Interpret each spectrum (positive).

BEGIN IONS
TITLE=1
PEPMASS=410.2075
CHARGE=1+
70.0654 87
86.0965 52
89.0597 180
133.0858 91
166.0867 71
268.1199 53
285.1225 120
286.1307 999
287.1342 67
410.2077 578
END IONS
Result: Best ion formula, uncertain: C23H28N3O4+. Elutes at 3.5 min.
Peak formulas, by exact mass: m/z 410.2077 precursor | m/z 286.1307 C16H18N2O3+• | m/z 285.1225 C16H17N2O3+ | m/z 166.0867 C9H12NO2+ | m/z 86.0965 C5H12N+ | m/z 70.0654 C4H8N+

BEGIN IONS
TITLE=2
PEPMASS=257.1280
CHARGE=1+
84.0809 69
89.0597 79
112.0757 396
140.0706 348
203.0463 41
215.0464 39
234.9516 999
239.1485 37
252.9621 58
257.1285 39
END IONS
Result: Best ion formula, uncertain: C15H17N2O2+. Some main peaks are unassigned, so the spectrum may be mixed. Elutes at 3.6 min.

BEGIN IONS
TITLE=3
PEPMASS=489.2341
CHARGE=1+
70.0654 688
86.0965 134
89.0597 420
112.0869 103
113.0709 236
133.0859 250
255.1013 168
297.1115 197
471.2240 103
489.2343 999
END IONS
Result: Ion C24H33N4O7+, likely [M+H]+ of C24H32N4O7; structure open. This scan alone may not settle the call. Elutes at 2.9 min.
Peak formulas, by exact mass: m/z 489.2343 precursor | m/z 471.2240 C24H31N4O6+ (loss of H2O) | m/z 297.1115 C18H17O4+ | m/z 255.1013 C16H15O3+ | m/z 113.0709 C5H9N2O+ | m/z 112.0869 C5H10N3+ | m/z 86.0965 C5H12N+ | m/z 70.0654 C4H8N+

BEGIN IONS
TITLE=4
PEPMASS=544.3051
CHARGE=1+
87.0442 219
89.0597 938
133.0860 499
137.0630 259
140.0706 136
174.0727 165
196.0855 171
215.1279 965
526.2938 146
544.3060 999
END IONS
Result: Precursor loses H2O to 526.2938. Small ions: 89.0597 C4H9O2+, 87.0442 C4H7O2+. Possible markers: 89.0597 (polyethylene glycol unit). Elutes at 4.0 min.

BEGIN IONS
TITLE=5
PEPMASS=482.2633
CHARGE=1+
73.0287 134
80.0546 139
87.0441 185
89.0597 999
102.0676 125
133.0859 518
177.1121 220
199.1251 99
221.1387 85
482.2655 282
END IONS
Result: Small ions: 89.0597 C4H9O2+, 87.0441 C4H7O2+, 73.0287 C3H5O2+. Possible markers: 89.0597 (polyethylene glycol unit). Elutes at 3.2 min.

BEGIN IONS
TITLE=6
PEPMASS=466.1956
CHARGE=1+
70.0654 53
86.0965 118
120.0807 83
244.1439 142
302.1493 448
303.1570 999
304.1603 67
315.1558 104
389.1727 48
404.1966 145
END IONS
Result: Small ions: 120.0807 C8H10N+, 86.0965 C5H12N+, 70.0654 C4H8N+. Elutes at 3.0 min.

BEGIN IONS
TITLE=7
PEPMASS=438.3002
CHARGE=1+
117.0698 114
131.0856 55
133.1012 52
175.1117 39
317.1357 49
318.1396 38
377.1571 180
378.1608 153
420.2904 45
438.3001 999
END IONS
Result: Best ion formula, uncertain: C28H40NO3+. Elutes at 4.4 min.

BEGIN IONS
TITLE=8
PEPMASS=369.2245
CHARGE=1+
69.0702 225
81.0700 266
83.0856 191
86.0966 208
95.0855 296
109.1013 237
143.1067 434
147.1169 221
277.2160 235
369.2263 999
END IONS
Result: Small ions: 147.1169 C11H15+, 143.1067 C8H15O2+, 109.1013 C8H13+, 95.0855 C7H11+, 86.0966 C5H12N+, 83.0856 C6H11+, 81.0700 C6H9+, 69.0702 C5H9+. Possible markers: 86.0966 (leucine or isoleucine immonium). Elutes at 4.3 min.

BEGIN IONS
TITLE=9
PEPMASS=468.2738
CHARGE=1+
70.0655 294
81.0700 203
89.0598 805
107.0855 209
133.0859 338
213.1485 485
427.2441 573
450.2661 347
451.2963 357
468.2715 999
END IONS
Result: Best ion formula, uncertain: C26H39NNaO5+. This ion alone may not settle the call. Elutes at 4.4 min.
Peak formulas, by exact mass: m/z 468.2715 precursor | m/z 427.2441 C24H36NaO5+ (loss of C2H3N) | m/z 213.1485 C12H21O3+ | m/z 107.0855 C8H11+ | m/z 81.0700 C6H9+ | m/z 70.0655 C4H8N+

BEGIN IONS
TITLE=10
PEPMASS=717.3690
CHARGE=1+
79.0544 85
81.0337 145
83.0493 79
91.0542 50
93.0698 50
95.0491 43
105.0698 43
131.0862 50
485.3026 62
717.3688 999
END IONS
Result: Small ions: 131.0862 C10H11+, 105.0698 C8H9+, 93.0698 C7H9+, 91.0542 C7H7+, 83.0493 C5H7O+, 81.0337 C5H5O+, 79.0544 C6H7+. Possible markers: 91.0542 (benzyl or tropylium). Elutes at 3.2 min.

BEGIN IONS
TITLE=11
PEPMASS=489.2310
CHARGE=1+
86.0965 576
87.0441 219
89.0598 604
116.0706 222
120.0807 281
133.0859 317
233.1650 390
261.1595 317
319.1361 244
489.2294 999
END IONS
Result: Small ions: 120.0807 C8H10N+, 116.0706 C5H10NO2+, 89.0598 C4H9O2+, 87.0441 C4H7O2+, 86.0965 C5H12N+. Possible markers: 120.0807 (phenylalanine immonium), 89.0598 (polyethylene glycol unit), 86.0965 (leucine or isoleucine immonium). Elutes at 4.0 min.

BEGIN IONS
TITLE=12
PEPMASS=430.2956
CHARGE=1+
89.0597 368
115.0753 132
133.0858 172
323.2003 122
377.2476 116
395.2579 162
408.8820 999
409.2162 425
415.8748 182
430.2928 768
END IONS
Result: Best ion formula, uncertain: C26H40NO4+. This scan alone may not settle the call. Some main peaks are unassigned, so the spectrum may be mixed. Elutes at 3.7 min.

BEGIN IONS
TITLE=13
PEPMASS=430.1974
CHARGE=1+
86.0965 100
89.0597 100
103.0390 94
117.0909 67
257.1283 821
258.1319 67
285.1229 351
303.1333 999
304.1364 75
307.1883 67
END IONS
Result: Ranked ion formulas (unconfirmed): C22H28N3O6+ (92% of fragment height). The first would be C22H27N3O6 as [M+H]+. Assuming C22H28N3O6+: fragments: 303.1333 C16H19N2O4+, 285.1229 C16H17N2O3+, 257.1283 C15H17N2O2+, 117.0909 C6H13O2+, 103.0390 C4H7O3+, 86.0965 C5H12N+. Elutes at 3.1 min.

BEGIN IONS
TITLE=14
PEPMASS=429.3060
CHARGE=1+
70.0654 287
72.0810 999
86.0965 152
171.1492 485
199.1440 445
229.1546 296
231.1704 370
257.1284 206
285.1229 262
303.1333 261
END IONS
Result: Ion C21H41N4O5+, likely [M+H]+ of C21H40N4O5; structure open. This scan alone may not settle the call. Elutes at 3.0 min.
Peak formulas, by exact mass: m/z 231.1704 C11H23N2O3+ | m/z 229.1546 C11H21N2O3+ | m/z 199.1440 C10H19N2O2+ | m/z 171.1492 C9H19N2O+ | m/z 86.0965 C5H12N+ | m/z 72.0810 C4H10N+ | m/z 70.0654 C4H8N+

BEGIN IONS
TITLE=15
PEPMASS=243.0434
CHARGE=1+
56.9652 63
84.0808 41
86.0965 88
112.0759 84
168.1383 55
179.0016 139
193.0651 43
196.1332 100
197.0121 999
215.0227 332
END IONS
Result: Small ions: 112.0759 C6H10NO+. Elutes at 2.9 min.

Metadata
Source: Homo sapiens
MS platform: Q Exactive
Study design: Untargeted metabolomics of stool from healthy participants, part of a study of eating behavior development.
Clinical group: healthy
Method: C18 RP-UHPLC, Q Exactive, positive mode
Extract: ethanol-water (9:1)
Material: stool
Data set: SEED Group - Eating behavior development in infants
Keywords: Metabolomics
